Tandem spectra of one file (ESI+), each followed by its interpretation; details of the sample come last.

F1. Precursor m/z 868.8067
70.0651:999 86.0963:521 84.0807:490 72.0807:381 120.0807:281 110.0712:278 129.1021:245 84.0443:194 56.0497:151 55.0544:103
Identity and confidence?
By mass alone: 129.1021 C6H13N2O+, 120.0807 C8H10N+, 110.0712 C5H8N3+, 86.0963 C5H12N+, 84.0807 C5H10N+, 84.0443 C4H6NO+, 72.0807 C4H10N+, 70.0651 C4H8N+, 56.0497 C3H6N+, 55.0544 C4H7+. Commonly read as 120.0807 (phenylalanine immonium), 110.0712 (histidine immonium), 86.0963 (leucine or isoleucine immonium), though other structures fit. Formula: undetermined. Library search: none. It comes off at 308 s.

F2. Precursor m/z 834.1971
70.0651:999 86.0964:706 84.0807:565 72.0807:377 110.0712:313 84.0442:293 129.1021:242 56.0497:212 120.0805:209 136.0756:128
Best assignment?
By mass alone: 136.0756 C8H10NO+, 129.1021 C6H13N2O+, 120.0805 C8H10N+, 110.0712 C5H8N3+, 86.0964 C5H12N+, 84.0807 C5H10N+, 84.0442 C4H6NO+, 72.0807 C4H10N+, 70.0651 C4H8N+, 56.0497 C3H6N+. Commonly read as 120.0805 (phenylalanine immonium), 110.0712 (histidine immonium), 86.0964 (leucine or isoleucine immonium), though other structures fit. Formula: undetermined. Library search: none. It comes off at 305 s.

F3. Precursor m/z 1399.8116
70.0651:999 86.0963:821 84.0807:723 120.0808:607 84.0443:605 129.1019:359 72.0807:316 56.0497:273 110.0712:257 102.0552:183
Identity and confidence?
By mass alone: 129.1019 C6H13N2O+, 120.0808 C8H10N+, 110.0712 C5H8N3+, 102.0552 C4H8NO2+, 86.0963 C5H12N+, 84.0807 C5H10N+, 84.0443 C4H6NO+, 72.0807 C4H10N+, 70.0651 C4H8N+, 56.0497 C3H6N+. Commonly read as 120.0808 (phenylalanine immonium), 110.0712 (histidine immonium), 86.0963 (leucine or isoleucine immonium), though other structures fit. Formula: undetermined. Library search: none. It comes off at 310 s.

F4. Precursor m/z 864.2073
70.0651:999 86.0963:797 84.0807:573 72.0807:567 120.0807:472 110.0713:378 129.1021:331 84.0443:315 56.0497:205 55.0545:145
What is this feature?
By mass alone: 129.1021 C6H13N2O+, 120.0807 C8H10N+, 110.0713 C5H8N3+, 86.0963 C5H12N+, 84.0807 C5H10N+, 84.0443 C4H6NO+, 72.0807 C4H10N+, 70.0651 C4H8N+, 56.0497 C3H6N+, 55.0545 C4H7+. Commonly read as 120.0807 (phenylalanine immonium), 110.0713 (histidine immonium), 86.0963 (leucine or isoleucine immonium), though other structures fit. Formula: undetermined. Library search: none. It comes off at 304 s.

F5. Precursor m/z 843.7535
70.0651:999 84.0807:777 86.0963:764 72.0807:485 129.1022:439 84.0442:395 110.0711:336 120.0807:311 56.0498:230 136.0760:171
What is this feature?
By mass alone: 136.0760 C8H10NO+, 129.1022 C6H13N2O+, 120.0807 C8H10N+, 110.0711 C5H8N3+, 86.0963 C5H12N+, 84.0807 C5H10N+, 84.0442 C4H6NO+, 72.0807 C4H10N+, 70.0651 C4H8N+, 56.0498 C3H6N+. Commonly read as 136.0760 (tyrosine immonium), 120.0807 (phenylalanine immonium), 110.0711 (histidine immonium), though other structures fit. Formula: undetermined. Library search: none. It comes off at 311 s.

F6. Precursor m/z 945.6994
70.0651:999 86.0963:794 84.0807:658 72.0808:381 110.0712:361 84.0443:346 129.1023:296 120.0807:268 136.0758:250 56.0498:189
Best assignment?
By mass alone: 136.0758 C8H10NO+, 129.1023 C6H13N2O+, 120.0807 C8H10N+, 110.0712 C5H8N3+, 86.0963 C5H12N+, 84.0807 C5H10N+, 84.0443 C4H6NO+, 72.0808 C4H10N+, 70.0651 C4H8N+, 56.0498 C3H6N+. Commonly read as 136.0758 (tyrosine immonium), 120.0807 (phenylalanine immonium), 110.0712 (histidine immonium), though other structures fit. Formula: undetermined. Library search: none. It comes off at 305 s.

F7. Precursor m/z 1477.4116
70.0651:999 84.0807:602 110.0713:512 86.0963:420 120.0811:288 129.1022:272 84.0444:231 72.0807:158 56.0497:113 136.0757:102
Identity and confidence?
By mass alone: 136.0757 C8H10NO+, 129.1022 C6H13N2O+, 120.0811 C8H10N+, 110.0713 C5H8N3+, 86.0963 C5H12N+, 84.0807 C5H10N+, 84.0444 C4H6NO+, 72.0807 C4H10N+, 70.0651 C4H8N+, 56.0497 C3H6N+. Commonly read as 120.0811 (phenylalanine immonium), 110.0713 (histidine immonium), 86.0963 (leucine or isoleucine immonium), though other structures fit. Formula: undetermined. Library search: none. It comes off at 300 s.

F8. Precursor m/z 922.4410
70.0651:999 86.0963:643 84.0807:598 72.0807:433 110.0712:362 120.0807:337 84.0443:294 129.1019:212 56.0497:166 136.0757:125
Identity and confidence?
By mass alone: 136.0757 C8H10NO+, 129.1019 C6H13N2O+, 120.0807 C8H10N+, 110.0712 C5H8N3+, 86.0963 C5H12N+, 84.0807 C5H10N+, 84.0443 C4H6NO+, 72.0807 C4H10N+, 70.0651 C4H8N+, 56.0497 C3H6N+. Commonly read as 120.0807 (phenylalanine immonium), 110.0712 (histidine immonium), 86.0963 (leucine or isoleucine immonium), though other structures fit. Formula: undetermined. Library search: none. It comes off at 308 s.

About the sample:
Species: Mus musculus
Acquired on: Q Exactive
Extract: 70% methanol
Material: ileum
Study: BAAT knockout mouse metabolome
